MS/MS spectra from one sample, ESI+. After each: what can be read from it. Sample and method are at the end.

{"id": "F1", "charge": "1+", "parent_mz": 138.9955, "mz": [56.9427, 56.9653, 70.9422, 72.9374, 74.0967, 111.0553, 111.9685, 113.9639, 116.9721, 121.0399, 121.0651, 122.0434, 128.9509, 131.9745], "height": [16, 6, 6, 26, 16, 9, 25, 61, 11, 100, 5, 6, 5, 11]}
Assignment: Reads as inorganic or metal-containing ion. Estimated probability 0.80. Retention 5.2 min.

{"id": "F2", "charge": "1+", "parent_mz": 315.1228, "mz": [105.0337, 149.0600, 150.0632, 283.0604], "height": [15, 100, 10, 4], "annotation": ["C7H5O+ benzoyl", "C9H9O2+ (*CCOC(=O)c1ccccc1)", "", ""]}
Assignment: Likely Diethylene glycol dibenzoate, O=C(OCCOCCOC(=O)c1ccccc1)c1ccccc1 (C18H18O5, [M+H]+). Estimated probability 0.84. Retention 5.2 min.
Possible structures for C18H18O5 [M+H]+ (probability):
- Diethylene glycol dibenzoate, O=C(OCCOCCOC(=O)c1ccccc1)c1ccccc1, p=0.84
- not listed, p=0.16

{"id": "F3", "charge": "1+", "parent_mz": 194.1181, "mz": [58.0656, 89.0597, 91.8916, 93.0699, 107.0855, 109.9588, 113.9638, 130.0171, 131.9745, 133.0862, 135.0443, 135.1171, 172.9778, 194.1181], "height": [15, 23, 5, 4, 4, 12, 10, 5, 6, 4, 51, 30, 7, 100], "annotation": ["C3H8N+ loss of C8H8O2", "", "", "C7H9+ loss of C4H7NO2", "C8H11+ loss of C3H5NO2", "", "", "", "", "", "C8H7O2+ loss of C3H9N", "C10H15+ loss of CHNO2", "", "precursor"]}
Assignment: Tentative composition C11H16NO2+. Estimated probability 0.80. Retention 5.3 min.
Possible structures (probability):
- (3-carboxyphenyl)methyl-trimethylazanium, C[N+](C)(C)Cc1cccc(C(=O)O)c1 as [M]+, p=0.30
- (4-carboxyphenyl)methyl-trimethylazanium, C[N+](C)(C)Cc1ccc(C(=O)O)cc1 as [M]+, p=0.17
- 1,3-Benzodioxolylbutanamine, CCC(N)Cc1ccc2c(c1)OCO2 as [M+H]+, p=0.07
- not listed, p=0.46

{"id": "F4", "charge": "1+", "parent_mz": 411.3619, "mz": [69.0702, 81.0701, 83.0857, 95.0856, 132.0658, 149.0963, 150.0997, 175.1121, 189.1278, 190.1310, 203.1434, 411.3621], "height": [7, 5, 4, 4, 11, 72, 7, 27, 100, 13, 14, 9], "annotation": ["C5H9+", "C6H9+", "C6H11+", "", "", "C10H13O+", "", "C12H15O+", "C13H17O+", "", "C14H19O+", "precursor"]}
Assignment: Tentatively CC(C)=CCCC(C)CCCC(C)=CCCC1(C)CCc2cc(C)c(C)c(C)c2O1 or a related isomer (C29H46O, [M+H]+). Class: Prenol lipids. Estimated probability 0.51. Retention 5.3 min.
Possible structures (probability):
- CC(C)=CCCC(C)CCCC(C)=CCCC1(C)CCc2cc(C)c(C)c(C)c2O1 as [M+H]+, p=0.09
- CC(C)=CCCC(C)CCCC(C)CCCC1(C)CCc2c(C)c(O)c(C)c(C)c2O1 as [M+H-H2O]+, p=0.06
- CC(C)=CCCC(C)CCCC(C)=CCCC1(C)CCc2c(C)cc(C)c(C)c2O1 as [M+H]+ (in silico), p=0.03
- not listed, p=0.82

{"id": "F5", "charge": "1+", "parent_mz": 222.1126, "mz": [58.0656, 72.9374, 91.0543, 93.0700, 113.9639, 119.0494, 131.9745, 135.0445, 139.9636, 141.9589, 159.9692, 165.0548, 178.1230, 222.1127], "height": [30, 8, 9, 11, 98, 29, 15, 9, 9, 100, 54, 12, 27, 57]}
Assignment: Tentative composition C12H16NO3+. Much of the strong signal is not assigned to this ion. Retention 5.3 min.

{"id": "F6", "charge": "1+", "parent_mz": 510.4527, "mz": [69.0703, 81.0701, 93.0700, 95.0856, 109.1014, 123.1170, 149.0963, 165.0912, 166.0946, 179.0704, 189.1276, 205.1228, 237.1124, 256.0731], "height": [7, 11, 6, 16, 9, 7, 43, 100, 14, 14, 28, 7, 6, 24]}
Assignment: Formula candidates: C31H60NO4+ 0.87. If C31H60NO4+: assigned ions: 205.1228 C13H17O2+, 189.1276 C13H17O+, 179.0704 C10H11O3+, 165.0912 C10H13O2+, 149.0963 C10H13O+, 123.1170 C9H15+, 109.1014 C8H13+, 95.0856 C7H11+, 93.0700 C7H9+, 81.0701 C6H9+, 69.0703 C5H9+. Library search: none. Retention 5.3 min.

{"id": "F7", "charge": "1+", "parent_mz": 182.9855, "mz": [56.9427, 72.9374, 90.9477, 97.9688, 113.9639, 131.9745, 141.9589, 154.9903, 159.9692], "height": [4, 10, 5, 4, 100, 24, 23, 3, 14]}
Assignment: Reads as inorganic or metal-containing ion. Estimated probability 0.80. Retention 5.4 min.

{"id": "F8", "charge": "1+", "parent_mz": 297.2425, "mz": [67.0546, 69.0702, 81.0701, 83.0857, 95.0856, 109.1014, 111.1171, 116.0531, 121.1015, 123.1171, 135.1170, 137.0964, 149.1327, 279.2321], "height": [30, 47, 57, 33, 83, 100, 23, 41, 30, 37, 23, 42, 46, 80], "annotation": ["C5H7+", "C5H9+", "C6H9+", "C6H11+", "C7H11+", "C8H13+ loss of C10H20O3", "C8H15+ loss of C10H18O3", "", "C9H13+ loss of C9H20O3", "C9H15+ loss of C9H18O3", "C10H15+ loss of C8H18O3", "C9H13O+ loss of C9H20O2", "C11H17+ loss of C7H16O3", "C18H31O2+ loss of H2O"]}
Assignment: Composition C18H33O3+; not identified further. A better scan would help confirm this. Estimated probability 0.98. Retention 5.4 min.

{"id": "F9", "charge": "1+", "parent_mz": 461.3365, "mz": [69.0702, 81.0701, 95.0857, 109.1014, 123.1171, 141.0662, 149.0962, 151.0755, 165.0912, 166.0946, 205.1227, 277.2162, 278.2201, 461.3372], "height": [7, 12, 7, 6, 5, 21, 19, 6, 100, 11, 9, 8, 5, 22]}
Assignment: Formula candidates: C27H45N2O4+ 0.80. Top candidate: [M+H]+ of C27H44N2O4. If C27H45N2O4+: fragment formulas: 277.2162 C18H29O2+, 205.1227 C13H17O2+, 165.0912 C10H13O2+, 151.0755 C9H11O2+, 149.0962 C10H13O+, 141.0662 C6H9N2O2+, 123.1171 C9H15+, 109.1014 C8H13+, 95.0857 C7H11+, 81.0701 C6H9+, 69.0702 C5H9+. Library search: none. Retention 5.4 min.

{"id": "F10", "charge": "1+", "parent_mz": 337.1048, "mz": [60.0448, 81.0702, 93.0701, 95.0855, 105.0701, 107.0856, 109.1014, 119.0858, 121.1014, 133.1015, 147.0441, 161.1327, 303.2318, 337.1050], "height": [80, 17, 8, 19, 12, 12, 11, 15, 17, 9, 8, 15, 8, 100], "annotation": ["", "C6H9+", "C7H9+", "C7H11+", "C8H9+", "C8H11+", "C8H13+", "C9H11+", "C9H13+", "C10H13+", "C9H7O2+ loss of C9H11NaO3", "", "", "precursor"]}
Assignment: Tentative composition C18H18NaO5+. Estimated probability 0.68. Retention 5.4 min.

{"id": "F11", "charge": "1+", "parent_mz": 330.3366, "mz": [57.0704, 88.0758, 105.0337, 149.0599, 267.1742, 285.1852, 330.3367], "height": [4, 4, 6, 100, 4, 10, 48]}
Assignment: Likely formula C20H40O2 ([M+NH4]+, ion C20H44NO2+). Retention 5.4 min.

{"id": "F12", "charge": "1+", "parent_mz": 341.2073, "mz": [71.0860, 81.0701, 90.9768, 95.0856, 105.0337, 112.0759, 131.0495, 161.0598, 163.0755, 179.0856, 181.1464, 207.1174, 323.1962, 341.2070], "height": [11, 13, 13, 12, 56, 20, 70, 39, 92, 40, 14, 27, 10, 100], "annotation": ["C5H11+", "C6H9+", "", "C7H11+", "C7H5O+", "C6H10NO+", "C9H7O+", "C10H9O2+ loss of C7H20N2O3", "C10H11O2+ loss of C7H18N2O3", "C14H11+ loss of C3H18N2O5", "", "C16H15+ loss of CH14N2O5", "C17H27N2O4+ loss of H2O", "precursor"]}
Assignment: Tentative composition C17H29N2O5+. This spectrum alone may not be enough to confirm it. Estimated probability 0.60. Retention 5.5 min.

{"id": "F13", "charge": "1+", "parent_mz": 479.3733, "mz": [69.0703, 81.0701, 83.0857, 95.0856, 109.1014, 123.1171, 137.1328, 149.0964, 165.0913, 166.0946, 189.1277, 191.1069, 205.1227, 425.3416], "height": [9, 14, 6, 14, 9, 8, 8, 15, 100, 11, 4, 4, 17, 7], "annotation": ["C5H9+", "C6H9+", "C6H11+", "C7H11+", "C8H13+", "C9H15+", "C10H17+", "C10H13O+", "C10H13O2+", "", "C13H17O+", "", "C13H17O2+", "C29H45O2+ loss of 3 H2O"]}
Assignment: Tentatively Cc1c(C)c2c(c(C)c1O)CCC(C)(CCCC(C)CCCC(C)(O)CCC(O)C(C)(C)O)O2 or a related isomer (C29H50O5, [M+H]+). Class: Prenol lipids. Estimated probability 0.51. Retention 5.5 min.
Possible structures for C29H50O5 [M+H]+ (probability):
- Cc1c(C)c2c(c(C)c1O)CCC(C)(CCCC(C)CCCC(C)(O)CCC(O)C(C)(C)O)O2, p=0.12
- CCC(O)C(O)CCC(C)(O)CCCC(C)CCCC1(C)CCc2c(C)c(O)c(C)c(C)c2O1, p=0.06
- Cc1c(C)c2c(c(C)c1O)CCC(C)(CCCC(CO)CCCC(CO)CCCC(C)CO)O2, p=0.04
- not listed, p=0.78

{"id": "F14", "charge": "1+", "parent_mz": 373.2734, "mz": [69.0703, 81.0700, 83.0856, 90.9767, 95.0855, 97.0649, 97.1012, 109.1013, 111.1168, 121.1014, 149.0963, 150.0995, 163.0756, 317.2062], "height": [12, 9, 8, 17, 10, 6, 9, 6, 6, 7, 100, 13, 11, 6], "annotation": ["C5H9+", "C6H9+", "C6H11+", "", "C7H11+", "C6H9O+", "C7H13+", "C8H13+", "C8H15+", "C9H13+", "C10H13O+", "", "C10H11O2+", ""]}
Assignment: Tentative composition C24H37O3+. Estimated probability 0.65. Retention 5.5 min.

{"id": "F15", "charge": "1+", "parent_mz": 419.2769, "mz": [81.0701, 91.8909, 121.0650, 125.0212, 147.0681, 149.0963, 150.0997, 165.0914, 317.2452, 318.2482, 341.2456, 359.2550, 379.1769, 419.2769], "height": [2, 2, 2, 2, 2, 12, 2, 2, 6, 3, 2, 5, 3, 100], "annotation": ["C6H9+", "", "C8H9O+", "C4H6NaO3+", "", "C10H13O+", "", "C10H13O2+", "C19H34NaO2+ loss of C4H6O3", "", "C21H34NaO2+ loss of C2H6O3", "C21H36NaO3+ loss of C2H4O2", "", "precursor"]}
Assignment: Likely formula C23H40O5 ([M+Na]+, ion C23H40NaO5+). A better scan would help confirm this. Estimated probability 0.74. Retention 5.5 min.

{"id": "F16", "charge": "1+", "parent_mz": 452.3217, "mz": [57.0704, 89.0598, 101.0963, 107.0705, 111.0442, 145.1226, 155.0705, 157.0861, 163.1330, 173.0811, 217.1072, 255.1592, 261.1330, 317.1964], "height": [13, 100, 10, 20, 13, 71, 87, 14, 84, 11, 31, 22, 9, 35], "annotation": ["C4H9+", "C4H9O2+", "C6H13O+", "C4H11O3+", "C6H7O2+", "C8H17O2+", "C8H11O3+", "C8H13O3+", "C8H19O3+", "C8H13O4+", "C10H17O5+", "", "", ""]}
Assignment: Tentatively Bis[2-(2-butoxyethoxy)ethyl] hexandioate, CCCCOCCOCCOC(=O)CCCCC(=O)OCCOCCOCCCC (C22H42O8, [M+NH4]+). Estimated probability 0.70. Retention 5.5 min.
Possible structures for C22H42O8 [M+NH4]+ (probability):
- Bis[2-(2-butoxyethoxy)ethyl] hexandioate, CCCCOCCOCCOC(=O)CCCCC(=O)OCCOCCOCCCC, p=0.70
- bis[2-(2-butoxyethoxy)ethyl] 2-propylpropanedioate, CCCCOCCOCCOC(=O)C(CCC)C(=O)OCCOCCOCCCC, p=0.03
- not listed, p=0.27

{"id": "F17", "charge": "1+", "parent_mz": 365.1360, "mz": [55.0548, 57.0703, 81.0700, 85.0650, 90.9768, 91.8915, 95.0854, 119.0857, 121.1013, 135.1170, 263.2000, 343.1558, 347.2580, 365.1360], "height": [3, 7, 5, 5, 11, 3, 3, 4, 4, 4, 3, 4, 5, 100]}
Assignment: Tentative composition C20H22NaO5+. A better scan would help confirm this. Retention 5.5 min.

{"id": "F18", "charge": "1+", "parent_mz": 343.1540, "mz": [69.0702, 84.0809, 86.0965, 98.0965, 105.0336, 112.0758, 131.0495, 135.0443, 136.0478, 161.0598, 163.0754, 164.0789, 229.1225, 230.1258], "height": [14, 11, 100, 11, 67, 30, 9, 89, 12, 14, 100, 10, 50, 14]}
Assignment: Fragments with one fitting formula: 112.0758 C6H10NO+, 98.0965 C6H12N+, 86.0965 C5H12N+, 84.0809 C5H10N+, 69.0702 C5H9+. No formula scored well. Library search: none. Retention 5.5 min.

{"id": "F19", "charge": "1+", "parent_mz": 379.2845, "mz": [60.0449, 67.0546, 81.0337, 81.0701, 95.0856, 102.0551, 105.0337, 107.0857, 109.1014, 121.1015, 163.0755, 301.2529, 339.1913, 379.2817], "height": [78, 42, 22, 59, 62, 100, 32, 16, 28, 21, 64, 23, 16, 16], "annotation": ["", "C5H7+", "C5H5O+", "C6H9+", "C7H11+", "", "C7H5O+", "C8H11+", "C8H13+", "C9H13+", "C10H11O2+", "C21H33O+ loss of C2H6O3", "", "precursor"]}
Assignment: Tentative composition C23H39O4+. Estimated probability 0.59. Retention 5.5 min.

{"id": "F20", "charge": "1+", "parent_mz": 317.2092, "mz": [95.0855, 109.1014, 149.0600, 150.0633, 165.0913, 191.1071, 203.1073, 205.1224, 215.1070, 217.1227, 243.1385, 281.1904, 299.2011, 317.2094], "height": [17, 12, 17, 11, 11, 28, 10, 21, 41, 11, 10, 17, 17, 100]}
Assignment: Fragments with one fitting formula: 165.0913 C10H13O2+, 109.1014 C8H13+, 95.0855 C7H11+. No formula scored well. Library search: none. Retention 5.5 min.

{"id": "F21", "charge": "1+", "parent_mz": 568.2181, "mz": [74.9560, 104.0158, 105.0337, 119.0859, 142.9386, 149.0600, 150.0629, 157.1435, 163.0762, 165.0914, 166.0948, 193.0863, 366.3882, 393.1786], "height": [5, 6, 8, 7, 10, 100, 12, 5, 6, 50, 17, 17, 6, 6], "annotation": ["", "", "C7H5O+", "C9H11+", "", "C9H9O2+", "", "", "C10H11O2+", "C10H13O2+", "", "C11H13O3+", "", ""]}
Assignment: Likely formula C30H30O10 ([M+NH4]+, ion C30H34NO10+). A better scan would help confirm this. Estimated probability 0.84. Retention 5.6 min.
Possible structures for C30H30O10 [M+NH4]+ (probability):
- O=C(OCCOCCOC(=O)c1ccccc1C(=O)OCCOCCOC(=O)c1ccccc1)c1ccccc1 (in silico), p=0.15
- not listed, p=0.85

{"id": "F22", "charge": "1+", "parent_mz": 374.1600, "mz": [105.0337, 149.0963, 150.0996, 163.0754], "height": [11, 100, 16, 19], "annotation": ["C7H5O+", "C10H13O+", "", "C10H11O2+"]}
Assignment: Likely formula C20H20O6 ([M+NH4]+, ion C20H24NO6+). Estimated probability 0.86. Retention 5.6 min.

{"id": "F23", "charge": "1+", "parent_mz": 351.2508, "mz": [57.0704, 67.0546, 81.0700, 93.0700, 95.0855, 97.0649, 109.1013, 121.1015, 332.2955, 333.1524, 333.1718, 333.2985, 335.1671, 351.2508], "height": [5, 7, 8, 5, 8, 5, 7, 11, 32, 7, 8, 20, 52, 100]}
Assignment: Tentative composition C19H36NaO4+. Retention 5.6 min.

{"id": "F24", "charge": "1+", "parent_mz": 330.2641, "mz": [57.0704, 69.0702, 76.0396, 81.0700, 83.0856, 95.0856, 97.1013, 109.1013, 121.1014, 127.1119, 149.0600, 277.2163, 285.1846, 312.2532], "height": [15, 10, 60, 11, 5, 8, 9, 8, 10, 6, 100, 7, 10, 12], "annotation": ["C4H9+", "C5H9+", "C2H6NO2+", "C6H9+", "C6H11+", "C7H11+", "C7H13+", "C8H13+", "C9H13+", "C8H15O+", "C9H9O2+ loss of C9H27NO2", "C18H29O2+ loss of 2 H2O + NH3", "", "C18H34NO3+ loss of H2O"]}
Assignment: Likely formula C18H35NO4 ([M+H]+, ion C18H36NO4+). Class: Carboxylic acids and derivatives. Estimated probability 0.98. Retention 5.6 min.
Possible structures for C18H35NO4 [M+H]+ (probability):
- 3-hydroxyhexadecanoyl glycine, CCCCCCCCCCCCCC(O)CC(=O)NCC(=O)O, p=0.28
- not listed, p=0.72

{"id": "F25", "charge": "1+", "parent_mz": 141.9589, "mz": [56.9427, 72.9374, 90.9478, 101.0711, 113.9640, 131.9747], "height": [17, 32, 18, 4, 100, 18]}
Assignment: Reads as inorganic or metal-containing ion. Estimated probability 0.80. Retention 5.6 min.

{"id": "F26", "charge": "1+", "parent_mz": 388.2121, "mz": [81.0701, 83.0857, 95.0857, 105.0337, 109.1013, 121.1015, 135.1172, 149.0963, 150.0996, 163.0755, 164.0793, 165.0913, 335.1671, 355.2847], "height": [8, 6, 5, 22, 8, 6, 5, 56, 10, 100, 10, 19, 6, 6], "annotation": ["C6H9+", "C6H11+", "C7H11+", "C7H5O+", "C8H13+", "C9H13+", "C10H15+", "C10H13O+", "", "C10H11O2+", "", "C10H13O2+", "", ""]}
Assignment: Tentative composition C22H30NO5+. Estimated probability 0.83. Retention 5.6 min.

{"id": "F27", "charge": "1+", "parent_mz": 399.2510, "mz": [55.0548, 57.0704, 81.0701, 83.0857, 101.0963, 123.0446, 199.0736, 271.1544, 296.2953, 299.1623, 331.2223, 332.2256, 343.2228, 399.2511], "height": [27, 100, 19, 43, 41, 35, 76, 32, 29, 32, 59, 23, 20, 25], "annotation": ["C4H7+", "C4H9+", "C6H9+", "C6H11+", "C6H13O+", "C7H7O2+", "C6H16O5P+", "", "", "C12H28O6P+ loss of C6H12O", "", "", "", "precursor"]}
Assignment: Tentatively Tri(butoxyethyl)phosphate, CCCCOCCOP(=O)(OCCOCCCC)OCCOCCCC (C18H39O7P, [M+H]+). Class: Organic phosphoric acids and derivatives. Estimated probability 0.58. Retention 5.6 min.
Possible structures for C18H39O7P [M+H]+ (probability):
- Tri(butoxyethyl)phosphate, CCCCOCCOP(=O)(OCCOCCCC)OCCOCCCC, p=0.58
- tris[2-(2-methylpropoxy)ethyl] phosphate, CC(C)COCCOP(=O)(OCCOCC(C)C)OCCOCC(C)C, p=0.05
- not listed, p=0.37

{"id": "F28", "charge": "1+", "parent_mz": 374.1957, "mz": [95.0857, 105.0336, 149.0963, 163.0755, 164.0789, 207.0654, 247.0966], "height": [3, 25, 10, 100, 13, 6, 5], "annotation": ["", "C7H5O+", "C10H13O+", "C10H11O2+", "", "C11H11O4+ loss of C10H17NO", "C14H15O4+ loss of C7H13NO"]}
Assignment: Likely formula C21H24O5 ([M+NH4]+, ion C21H28NO5+). Class: Benzene and substituted derivatives. Estimated probability 0.87. Retention 5.7 min.
Possible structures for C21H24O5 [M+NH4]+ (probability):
- CC(COC(C)C(C)OC(=O)c1ccccc1)OC(=O)c1ccccc1 (in silico), p=0.16
- not listed, p=0.84

{"id": "F29", "charge": "1+", "parent_mz": 360.1806, "mz": [105.0336, 163.0753, 164.0788], "height": [38, 100, 11], "annotation": ["C7H5O+", "C10H11O2+ loss of C10H15NO3", ""]}
Assignment: Tentatively Di(propylene glycol) dibenzoate, CC(COCC(C)OC(=O)c1ccccc1)OC(=O)c1ccccc1 (C20H22O5, [M+NH4]+). Class: Benzene and substituted derivatives. Estimated probability 0.63. Retention 5.7 min.
Possible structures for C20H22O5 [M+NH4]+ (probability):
- Di(propylene glycol) dibenzoate, CC(COCC(C)OC(=O)c1ccccc1)OC(=O)c1ccccc1, p=0.63
- 2-(2-benzoyloxypropoxy)propyl benzoate, CC(COC(=O)c1ccccc1)OCC(C)OC(=O)c1ccccc1, p=0.14
- 2-(1-benzoyloxypropan-2-yloxy)propyl benzoate, CC(COC(=O)c1ccccc1)OC(C)COC(=O)c1ccccc1, p=0.06
- 3-(3-benzoyloxypropoxy)propyl benzoate, O=C(OCCCOCCCOC(=O)c1ccccc1)c1ccccc1, p=0.04
- not listed, p=0.13

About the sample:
Organism or sample type: Homo sapiens
MS platform: Q Exactive
Study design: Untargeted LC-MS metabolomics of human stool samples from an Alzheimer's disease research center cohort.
Sample: material: stool
Data set: U19 Stanford ADRC Samples
Repository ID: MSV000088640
